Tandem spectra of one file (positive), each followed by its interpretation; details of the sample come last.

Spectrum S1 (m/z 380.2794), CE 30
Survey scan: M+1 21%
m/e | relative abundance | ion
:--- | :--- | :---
102.128 | 10000 | C6H16N+
85.101 | 1455 | C6H13+
Call: Ion formula probably C22H38NO4+. RT 8.7 min.

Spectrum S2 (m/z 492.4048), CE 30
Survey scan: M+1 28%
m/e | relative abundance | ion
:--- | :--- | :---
218.984 | 545 | 
102.128 | 10000 | C6H16N+
85.101 | 1125 | C6H13+
Call: Ion formula probably C30H54NO4+. RT 8.6 min.

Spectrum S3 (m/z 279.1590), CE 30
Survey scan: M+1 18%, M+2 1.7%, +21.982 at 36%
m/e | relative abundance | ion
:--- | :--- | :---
149.023 | 10000 | C8H5O3+
Call: Ion C16H23O4+, likely [M+H]+ of C16H22O4; structure open. Likely class: Benzene and substituted derivatives. RT 8.7 min.
Possible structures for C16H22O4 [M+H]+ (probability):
  44% Dibutyl phthalate, CCCCOC(=O)c1ccccc1C(=O)OCCCC
  5% Diisobutyl phthalate, CC(C)COC(=O)c1ccccc1C(=O)OCC(C)C
  4% Octyl hydrogen phthalate, CCCCCCCCOC(=O)c1ccccc1C(=O)O
  47% something else

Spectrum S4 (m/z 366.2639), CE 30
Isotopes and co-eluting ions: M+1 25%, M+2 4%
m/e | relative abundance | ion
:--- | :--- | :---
88.112 | 10000 | C5H14N+
71.086 | 521 | C5H11+
Call: Ion formula probably C21H36NO4+. RT 8.6 min.

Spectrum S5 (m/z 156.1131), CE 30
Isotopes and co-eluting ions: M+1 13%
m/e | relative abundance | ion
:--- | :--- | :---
156.113 | 1761 | C7H14N3O+ (precursor)
112.076 | 589 | C6H10NO+
111.092 | 10000 | C6H11N2+
84.081 | 1345 | C5H10N+
Call: Ion C7H14N3O+, likely [M+H]+ of C7H13N3O; structure open. Likely class: Carboxylic acids and derivatives. RT 8.6 min.

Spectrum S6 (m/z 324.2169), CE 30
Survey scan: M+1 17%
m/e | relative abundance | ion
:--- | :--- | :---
210.932 | 481 | 
205.086 | 2119 | 
149.023 | 10000 | C8H5O3+
80.948 | 1053 | 
Call: Ion C18H30NO4+, likely [M+NH4]+ of C18H26O4; structure open. RT 8.7 min.
Possible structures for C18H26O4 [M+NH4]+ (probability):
  12% 1-O-butyl 2-O-hexyl benzene-1,2-dicarboxylate, CCCCCCOC(=O)c1ccccc1C(=O)OCCCC
  88% something else

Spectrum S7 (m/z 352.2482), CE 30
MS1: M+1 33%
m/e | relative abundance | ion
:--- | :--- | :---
219.975 | 569 | 
80.948 | 1487 | 
74.096 | 10000 | C4H12N+
Call: Ion formula probably C20H34NO4+. RT 8.7 min.

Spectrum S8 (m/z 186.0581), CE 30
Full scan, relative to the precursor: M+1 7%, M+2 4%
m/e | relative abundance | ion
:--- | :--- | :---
186.058 | 10000 | C8H12NO2S+ (precursor)
168.048 | 240 | C8H10NOS+
106.065 | 613 | C7H8N+
93.057 | 112 | C6H7N+•
Call: Ion formula probably C8H12NO2S+. The call may need more than this one scan. RT 8.7 min.

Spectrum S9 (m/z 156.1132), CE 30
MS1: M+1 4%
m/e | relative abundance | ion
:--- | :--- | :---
156.113 | 1713 | C7H14N3O+ (precursor)
112.076 | 569 | C6H10NO+
111.092 | 10000 | C6H11N2+
84.081 | 1304 | C5H10N+
Call: Ion C7H14N3O+, likely [M+H]+ of C7H13N3O; structure open. Likely class: Carboxylic acids and derivatives. RT 8.7 min.

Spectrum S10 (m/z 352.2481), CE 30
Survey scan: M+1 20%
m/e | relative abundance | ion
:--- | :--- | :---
80.948 | 1394 | 
74.096 | 10000 | C4H12N+
Call: Ion formula probably C20H34NO4+. This scan alone may not settle the call. RT 8.6 min.

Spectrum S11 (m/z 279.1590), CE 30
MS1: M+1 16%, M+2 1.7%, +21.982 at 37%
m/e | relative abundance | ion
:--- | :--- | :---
149.023 | 10000 | C8H5O3+
Call: Ion C16H23O4+, likely [M+H]+ of C16H22O4; structure open. RT 8.7 min.
Possible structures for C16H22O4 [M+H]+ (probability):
  44% Dibutyl phthalate, CCCCOC(=O)c1ccccc1C(=O)OCCCC
  5% Diisobutyl phthalate, CC(C)COC(=O)c1ccccc1C(=O)OCC(C)C
  5% Octyl hydrogen phthalate, CCCCCCCCOC(=O)c1ccccc1C(=O)O
  46% something else

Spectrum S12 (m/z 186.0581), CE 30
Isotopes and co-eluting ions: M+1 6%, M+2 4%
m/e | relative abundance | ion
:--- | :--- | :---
186.058 | 10000 | C8H12NO2S+ (precursor)
168.047 | 228 | C8H10NOS+
106.065 | 626 | C7H8N+
93.057 | 95 | C6H7N+•
Call: Ion formula probably C8H12NO2S+. The call may need more than this one scan. RT 8.6 min.

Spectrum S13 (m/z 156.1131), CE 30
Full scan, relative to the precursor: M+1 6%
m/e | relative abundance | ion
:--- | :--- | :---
156.113 | 1718 | C7H14N3O+ (precursor)
112.076 | 504 | C6H10NO+
111.092 | 10000 | C6H11N2+
84.081 | 1357 | C5H10N+
Call: Ion C7H14N3O+, likely [M+H]+ of C7H13N3O; structure open. Likely class: Carboxylic acids and derivatives. RT 8.6 min.

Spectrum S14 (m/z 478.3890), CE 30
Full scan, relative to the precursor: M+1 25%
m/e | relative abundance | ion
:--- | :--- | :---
88.112 | 10000 | C5H14N+
Call: Ion formula probably C29H52NO4+. RT 8.7 min.

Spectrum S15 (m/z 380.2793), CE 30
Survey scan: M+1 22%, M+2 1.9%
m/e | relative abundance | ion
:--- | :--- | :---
102.128 | 10000 | C6H16N+
85.101 | 1500 | C6H13+
Call: Ion formula probably C22H38NO4+. RT 8.6 min.

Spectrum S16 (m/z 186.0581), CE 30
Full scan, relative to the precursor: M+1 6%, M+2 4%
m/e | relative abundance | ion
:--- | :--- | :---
186.058 | 10000 | C8H12NO2S+ (precursor)
168.048 | 226 | C8H10NOS+
106.065 | 569 | C7H8N+
93.057 | 95 | C6H7N+•
Call: Ion formula probably C8H12NO2S+. The call may need more than this one scan. RT 8.6 min.

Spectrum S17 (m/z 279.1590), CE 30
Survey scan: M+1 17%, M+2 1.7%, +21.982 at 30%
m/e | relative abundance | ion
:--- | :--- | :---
149.023 | 10000 | C8H5O3+
Call: Tentatively Dibutyl phthalate, CCCCOC(=O)c1ccccc1C(=O)OCCCC or a related isomer (C16H22O4, [M+H]+). RT 8.7 min.
Possible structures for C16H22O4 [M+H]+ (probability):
  44% Dibutyl phthalate, CCCCOC(=O)c1ccccc1C(=O)OCCCC
  5% Diisobutyl phthalate, CC(C)COC(=O)c1ccccc1C(=O)OCC(C)C
  5% Octyl hydrogen phthalate, CCCCCCCCOC(=O)c1ccccc1C(=O)O
  46% something else

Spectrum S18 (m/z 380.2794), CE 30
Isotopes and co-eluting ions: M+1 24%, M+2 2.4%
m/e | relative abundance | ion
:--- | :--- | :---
102.128 | 10000 | C6H16N+
85.101 | 1403 | C6H13+
Call: Ion formula probably C22H38NO4+. RT 8.6 min.

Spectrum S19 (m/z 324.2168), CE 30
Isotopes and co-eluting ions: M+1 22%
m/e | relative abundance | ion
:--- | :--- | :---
205.086 | 1042 | 
149.024 | 10000 | C8H5O3+
80.948 | 2898 | 
Call: Ion C18H30NO4+, likely [M+NH4]+ of C18H26O4; structure open. RT 8.6 min.
Possible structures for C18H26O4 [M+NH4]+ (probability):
  12% 1-O-butyl 2-O-hexyl benzene-1,2-dicarboxylate, CCCCCCOC(=O)c1ccccc1C(=O)OCCCC
  88% something else

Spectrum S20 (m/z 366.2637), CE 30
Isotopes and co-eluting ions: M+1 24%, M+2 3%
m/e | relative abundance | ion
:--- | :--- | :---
88.112 | 10000 | C5H14N+
71.086 | 584 | C5H11+
Call: Ion formula probably C21H36NO4+. RT 8.6 min.

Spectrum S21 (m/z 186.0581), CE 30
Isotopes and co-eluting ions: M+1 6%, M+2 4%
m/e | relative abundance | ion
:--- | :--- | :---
186.058 | 10000 | C8H12NO2S+ (precursor)
168.047 | 197 | C8H10NOS+
106.065 | 572 | C7H8N+
93.057 | 98 | C6H7N+•
Call: Ion formula probably C8H12NO2S+. The call may need more than this one scan. RT 8.7 min.

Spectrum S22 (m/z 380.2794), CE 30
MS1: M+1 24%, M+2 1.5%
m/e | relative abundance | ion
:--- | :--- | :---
102.128 | 10000 | C6H16N+
85.101 | 1486 | C6H13+
Call: Ion formula probably C22H38NO4+. RT 8.7 min.

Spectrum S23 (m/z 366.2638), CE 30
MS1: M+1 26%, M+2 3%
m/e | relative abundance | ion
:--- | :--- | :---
88.112 | 10000 | C5H14N+
71.086 | 651 | C5H11+
Call: Ion formula probably C21H36NO4+. RT 8.7 min.

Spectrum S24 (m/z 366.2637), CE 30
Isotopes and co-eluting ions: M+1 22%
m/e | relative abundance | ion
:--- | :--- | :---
88.112 | 10000 | C5H14N+
71.085 | 574 | C5H11+
Call: Ion formula probably C21H36NO4+. RT 8.7 min.

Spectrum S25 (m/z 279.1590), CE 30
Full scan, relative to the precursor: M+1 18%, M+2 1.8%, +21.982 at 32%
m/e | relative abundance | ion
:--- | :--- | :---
149.023 | 10000 | C8H5O3+
Call: Tentatively Dibutyl phthalate, CCCCOC(=O)c1ccccc1C(=O)OCCCC or a related isomer (C16H22O4, [M+H]+). RT 8.6 min.
Possible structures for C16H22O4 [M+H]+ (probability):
  44% Dibutyl phthalate, CCCCOC(=O)c1ccccc1C(=O)OCCCC
  7% Diisobutyl phthalate, CC(C)COC(=O)c1ccccc1C(=O)OCC(C)C
  5% Octyl hydrogen phthalate, CCCCCCCCOC(=O)c1ccccc1C(=O)O
  44% something else

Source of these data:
Species: Homo sapiens
MS platform: Thermo Q Exactive HF hybrid Orbitrap
This injection: material: iPSC-derived cardiomyocytes; method: reversed phase C18, positive mode; genotype: HADHA mutant; mass range: lowmz; treatment: fatty acid supplementation; time: 6 days
Study: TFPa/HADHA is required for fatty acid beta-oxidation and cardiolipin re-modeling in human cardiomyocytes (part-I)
